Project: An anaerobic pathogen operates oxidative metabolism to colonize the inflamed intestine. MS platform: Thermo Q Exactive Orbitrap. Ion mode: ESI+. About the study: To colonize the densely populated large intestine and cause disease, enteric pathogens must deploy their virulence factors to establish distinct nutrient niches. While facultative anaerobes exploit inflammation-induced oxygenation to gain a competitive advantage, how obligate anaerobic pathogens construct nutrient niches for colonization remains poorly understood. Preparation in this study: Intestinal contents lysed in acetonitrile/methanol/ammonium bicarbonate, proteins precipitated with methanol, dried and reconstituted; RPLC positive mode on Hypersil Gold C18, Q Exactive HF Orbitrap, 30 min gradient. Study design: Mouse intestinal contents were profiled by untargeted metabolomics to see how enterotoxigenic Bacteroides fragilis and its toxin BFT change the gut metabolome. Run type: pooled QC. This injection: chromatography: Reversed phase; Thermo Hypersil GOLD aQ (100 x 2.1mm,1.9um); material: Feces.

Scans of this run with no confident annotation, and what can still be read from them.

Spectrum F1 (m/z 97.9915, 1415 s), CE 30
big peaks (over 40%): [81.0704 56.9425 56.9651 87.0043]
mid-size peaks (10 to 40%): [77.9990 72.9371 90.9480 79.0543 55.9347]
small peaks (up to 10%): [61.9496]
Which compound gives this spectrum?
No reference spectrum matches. No confident formula. The spectrum may be mixed.

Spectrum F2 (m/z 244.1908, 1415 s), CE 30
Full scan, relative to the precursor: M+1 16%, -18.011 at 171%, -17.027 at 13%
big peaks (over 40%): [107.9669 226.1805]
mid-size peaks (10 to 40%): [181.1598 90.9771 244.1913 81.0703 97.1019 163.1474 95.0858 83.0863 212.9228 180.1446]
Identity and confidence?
C13H26NO3+; most likely C13H25NO3 as [M+H]+. No structure assigned. Likely class: Fatty Acyls. A better scan would help confirm this. Estimated probability 0.90.
Peak assignments: m/z 81.0703 C6H9+; m/z 83.0863 C6H11+; m/z 95.0858 C7H11+; m/z 97.1019 C7H13+; m/z 163.1474 C12H19+ loss of CH7NO3; m/z 181.1598 C12H21O+ loss of CH5NO2; m/z 226.1805 C13H24NO2+ loss of H2O; m/z 244.1913 C13H26NO3+ precursor
Ranked candidates for C13H25NO3 [M+H]+: 13-amino-13-oxotridecanoic acid, NC(=O)CCCCCCCCCCCC(=O)O (in silico) (12%); N-Undecanoylglycine, CCCCCCCCCCC(=O)NCC(=O)O (4%); not listed (84%)

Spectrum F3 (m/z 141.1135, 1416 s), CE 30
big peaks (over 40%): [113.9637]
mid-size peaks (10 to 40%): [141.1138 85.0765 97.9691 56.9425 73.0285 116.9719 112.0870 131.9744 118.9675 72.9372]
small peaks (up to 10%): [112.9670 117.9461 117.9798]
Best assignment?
The ion is C6H13N4+. Much of the strong signal is not assigned to this ion. The spectrum may be mixed.

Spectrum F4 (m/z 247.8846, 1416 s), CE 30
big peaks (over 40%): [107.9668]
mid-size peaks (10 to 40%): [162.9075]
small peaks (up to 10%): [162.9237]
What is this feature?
Likely inorganic or metal-containing ion. A better scan would help confirm this. Estimated probability 0.78.

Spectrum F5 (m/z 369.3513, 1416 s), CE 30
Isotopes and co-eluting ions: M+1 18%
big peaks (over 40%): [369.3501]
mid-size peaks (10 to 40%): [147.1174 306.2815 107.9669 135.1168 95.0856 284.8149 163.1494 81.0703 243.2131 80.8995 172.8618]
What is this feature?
The ion is C27H45+. A better scan would help confirm this.

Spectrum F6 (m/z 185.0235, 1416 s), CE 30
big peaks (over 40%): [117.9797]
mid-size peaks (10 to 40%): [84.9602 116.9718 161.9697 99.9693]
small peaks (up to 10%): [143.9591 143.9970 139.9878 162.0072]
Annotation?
Likely inorganic or metal-containing ion. A better scan would help confirm this. Estimated probability 0.78. The spectrum may be mixed.

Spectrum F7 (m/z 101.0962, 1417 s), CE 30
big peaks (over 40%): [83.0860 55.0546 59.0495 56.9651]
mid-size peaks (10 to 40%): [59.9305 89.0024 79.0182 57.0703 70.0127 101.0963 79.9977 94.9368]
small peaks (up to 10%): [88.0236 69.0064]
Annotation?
C6H13O+; most likely C6H12O as [M+H]+. No structure assigned. Estimated probability 0.89. The spectrum may be mixed.
Peak assignments: m/z 55.0546 C4H7+ loss of C2H6O; m/z 57.0703 C4H9+ loss of C2H4O; m/z 59.0495 C3H7O+ loss of C3H6; m/z 83.0860 C6H11+ loss of H2O; m/z 101.0963 C6H13O+ precursor
Ranked candidates for C6H12O [M+H]+: Methyl isobutyl ketone, CC(=O)CC(C)C (34%); 3-Hexen-1-ol, CCC=CCCO (3%); Ethyl isopropyl ketone, CCC(=O)C(C)C (3%); not listed (60%)

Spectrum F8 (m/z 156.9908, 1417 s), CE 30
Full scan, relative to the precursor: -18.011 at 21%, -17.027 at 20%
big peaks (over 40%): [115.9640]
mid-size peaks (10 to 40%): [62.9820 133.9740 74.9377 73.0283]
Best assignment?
Likely inorganic or metal-containing ion. Estimated probability 0.80.

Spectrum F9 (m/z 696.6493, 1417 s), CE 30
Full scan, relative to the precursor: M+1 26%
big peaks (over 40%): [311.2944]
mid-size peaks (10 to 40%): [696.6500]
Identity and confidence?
Ion formula probably C43H86NO5+. Estimated probability 0.70.
Peak assignments: m/z 311.2944 C20H39O2+; m/z 696.6500 C43H86NO5+ precursor
Ranked candidates: 2-hydroxyethyl-methyl-bis(2-octadecanoyloxyethyl)azanium, CCCCCCCCCCCCCCCCCC(=O)OCC[N+](C)(CCO)CCOC(=O)CCCCCCCCCCCCCCCCC as [M]+ (20%); CCCCCCCCCCCCCCCCCC(=O)OCCN(CCCO)CCOC(=O)CCCCCCCCCCCCCCCCC as [M+H]+ (5%); CCCCCCCCCCCCCCCCCC(=O)OCC[N+](C)(C)CC(O)COC(=O)CCCCCCCCCCCCCCCCC as [M]+ (4%); not listed (71%)

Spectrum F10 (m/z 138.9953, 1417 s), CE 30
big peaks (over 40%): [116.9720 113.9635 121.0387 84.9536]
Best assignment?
Likely inorganic or metal-containing ion. Estimated probability 0.65. The spectrum may be mixed.

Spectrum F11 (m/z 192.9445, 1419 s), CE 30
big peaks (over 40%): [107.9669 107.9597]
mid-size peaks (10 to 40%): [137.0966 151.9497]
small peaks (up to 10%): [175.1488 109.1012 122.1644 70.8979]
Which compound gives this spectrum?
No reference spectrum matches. No confident formula.

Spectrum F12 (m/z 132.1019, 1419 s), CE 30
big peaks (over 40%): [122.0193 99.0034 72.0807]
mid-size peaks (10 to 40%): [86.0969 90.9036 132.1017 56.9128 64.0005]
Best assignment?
C6H14NO2+; most likely C6H13NO2 as [M+H]+. No structure assigned. Much of the strong signal is not assigned to this ion. The spectrum may be mixed.

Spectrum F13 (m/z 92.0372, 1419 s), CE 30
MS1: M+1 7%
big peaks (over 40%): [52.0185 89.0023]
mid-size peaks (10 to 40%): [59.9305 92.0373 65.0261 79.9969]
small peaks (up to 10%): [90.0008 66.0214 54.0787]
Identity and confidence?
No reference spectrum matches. No confident formula. Neutral losses: HCN to 65.0261. Small ions: 52.0185 C3H2N+.

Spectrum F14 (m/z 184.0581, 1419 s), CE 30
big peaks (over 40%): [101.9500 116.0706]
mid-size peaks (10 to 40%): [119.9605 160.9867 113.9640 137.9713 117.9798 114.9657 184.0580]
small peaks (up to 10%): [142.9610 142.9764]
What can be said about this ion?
Likely inorganic or metal-containing ion. Estimated probability 0.80. The spectrum may be mixed.

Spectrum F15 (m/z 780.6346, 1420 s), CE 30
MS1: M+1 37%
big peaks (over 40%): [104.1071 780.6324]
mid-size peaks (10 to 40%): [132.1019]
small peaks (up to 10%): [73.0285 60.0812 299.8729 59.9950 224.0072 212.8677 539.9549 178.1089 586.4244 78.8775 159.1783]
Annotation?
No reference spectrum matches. No confident formula. Small ions: 132.1019 C6H14NO2+, 104.1071 C5H14NO+, 73.0285 C3H5O2+, 60.0812 C3H10N+. Commonly read as 104.1071 (choline), though other structures fit.

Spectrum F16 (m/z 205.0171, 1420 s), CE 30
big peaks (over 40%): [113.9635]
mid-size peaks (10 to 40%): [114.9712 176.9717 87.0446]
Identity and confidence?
Likely inorganic or metal-containing ion. Estimated probability 0.80.

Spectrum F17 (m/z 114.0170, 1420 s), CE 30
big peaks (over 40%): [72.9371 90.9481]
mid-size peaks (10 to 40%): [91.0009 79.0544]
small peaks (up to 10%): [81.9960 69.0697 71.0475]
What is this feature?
Likely inorganic or metal-containing ion. Estimated probability 0.80. The spectrum may be mixed.

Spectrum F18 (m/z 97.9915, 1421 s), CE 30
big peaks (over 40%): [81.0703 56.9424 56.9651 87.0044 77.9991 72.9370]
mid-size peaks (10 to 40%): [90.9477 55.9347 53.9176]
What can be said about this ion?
Likely inorganic or metal-containing ion. A better scan would help confirm this. Estimated probability 0.78. The spectrum may be mixed.

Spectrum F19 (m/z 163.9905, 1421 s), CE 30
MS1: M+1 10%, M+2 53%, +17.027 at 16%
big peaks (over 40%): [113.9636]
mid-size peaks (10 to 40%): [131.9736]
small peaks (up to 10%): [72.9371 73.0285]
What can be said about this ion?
Likely inorganic or metal-containing ion. Estimated probability 0.80.

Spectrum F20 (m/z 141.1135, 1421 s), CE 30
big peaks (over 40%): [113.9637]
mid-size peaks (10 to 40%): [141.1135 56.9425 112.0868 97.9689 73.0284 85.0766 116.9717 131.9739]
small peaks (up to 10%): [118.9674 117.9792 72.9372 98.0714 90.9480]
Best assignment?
The ion is C6H13N4+. Much of the strong signal is not assigned to this ion. The spectrum may be mixed.

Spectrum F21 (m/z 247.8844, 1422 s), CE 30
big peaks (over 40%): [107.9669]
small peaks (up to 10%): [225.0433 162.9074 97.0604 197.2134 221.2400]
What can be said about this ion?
Likely inorganic or metal-containing ion. Estimated probability 0.80.

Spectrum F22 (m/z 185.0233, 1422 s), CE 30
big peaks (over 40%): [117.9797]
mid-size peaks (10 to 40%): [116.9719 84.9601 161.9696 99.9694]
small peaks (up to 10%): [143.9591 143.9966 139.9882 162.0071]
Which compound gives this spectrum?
Likely inorganic or metal-containing ion. A better scan would help confirm this. Estimated probability 0.78. The spectrum may be mixed.

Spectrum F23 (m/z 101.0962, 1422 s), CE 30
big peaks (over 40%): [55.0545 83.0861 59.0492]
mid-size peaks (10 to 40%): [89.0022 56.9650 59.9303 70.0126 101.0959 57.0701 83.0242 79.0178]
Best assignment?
C6H13O+; most likely C6H12O as [M+H]+. No structure assigned. Estimated probability 0.90. The spectrum may be mixed.
Peak assignments: m/z 55.0545 C4H7+ loss of C2H6O; m/z 57.0701 C4H9+ loss of C2H4O; m/z 59.0492 C3H7O+ loss of C3H6; m/z 83.0861 C6H11+ loss of H2O; m/z 101.0959 C6H13O+ precursor
Ranked candidates for C6H12O [M+H]+: Methyl isobutyl ketone, CC(=O)CC(C)C (34%); 3-Hexen-1-ol, CCC=CCCO (3%); Ethyl isopropyl ketone, CCC(=O)C(C)C (3%); not listed (60%)

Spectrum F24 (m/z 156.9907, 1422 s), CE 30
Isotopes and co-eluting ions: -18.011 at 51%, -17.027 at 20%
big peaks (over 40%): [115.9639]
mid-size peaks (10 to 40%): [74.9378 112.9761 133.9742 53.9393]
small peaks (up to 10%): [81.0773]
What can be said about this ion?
Likely inorganic or metal-containing ion. Estimated probability 0.80.

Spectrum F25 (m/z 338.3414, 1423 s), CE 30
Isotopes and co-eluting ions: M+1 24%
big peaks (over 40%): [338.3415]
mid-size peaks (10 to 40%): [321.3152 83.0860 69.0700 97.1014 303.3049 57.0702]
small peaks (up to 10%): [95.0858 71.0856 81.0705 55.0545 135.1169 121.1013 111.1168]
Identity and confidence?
C22H44NO+; most likely C22H43NO as [M+H]+. No structure assigned. Likely class: Fatty Acyls. Estimated probability 0.95.
Peak assignments: m/z 55.0545 C4H7+; m/z 57.0702 C4H9+; m/z 69.0700 C5H9+; m/z 71.0856 C5H11+; m/z 81.0705 C6H9+; m/z 83.0860 C6H11+; m/z 95.0858 C7H11+; m/z 97.1014 C7H13+; m/z 111.1168 C8H15+; m/z 121.1013 C9H13+; m/z 135.1169 C10H15+; m/z 303.3049 C22H39+ loss of H2O + NH3; m/z 321.3152 C22H41O+ loss of NH3; m/z 338.3415 C22H44NO+ precursor

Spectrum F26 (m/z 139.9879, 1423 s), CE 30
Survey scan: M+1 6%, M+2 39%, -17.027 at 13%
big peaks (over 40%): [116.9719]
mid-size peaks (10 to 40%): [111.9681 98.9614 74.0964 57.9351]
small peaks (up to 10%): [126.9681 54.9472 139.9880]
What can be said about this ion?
Likely inorganic or metal-containing ion. Estimated probability 0.80.

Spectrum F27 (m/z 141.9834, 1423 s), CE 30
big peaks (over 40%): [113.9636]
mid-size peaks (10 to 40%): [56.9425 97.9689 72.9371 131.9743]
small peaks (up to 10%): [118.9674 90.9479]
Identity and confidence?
Likely inorganic or metal-containing ion. Estimated probability 0.80. The spectrum may be mixed.

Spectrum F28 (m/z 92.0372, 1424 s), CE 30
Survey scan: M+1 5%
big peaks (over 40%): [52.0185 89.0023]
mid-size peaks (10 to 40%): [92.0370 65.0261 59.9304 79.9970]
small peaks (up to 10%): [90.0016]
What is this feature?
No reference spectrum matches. No confident formula. Neutral losses: HCN to 65.0261. Small ions: 52.0185 C3H2N+.

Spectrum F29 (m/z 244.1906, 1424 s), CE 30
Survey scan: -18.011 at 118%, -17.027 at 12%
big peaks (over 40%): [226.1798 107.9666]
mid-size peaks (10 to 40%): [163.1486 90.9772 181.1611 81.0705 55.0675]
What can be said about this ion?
C13H26NO3+; most likely C13H25NO3 as [M+H]+. No structure assigned. Much of the strong signal is not assigned to this ion.
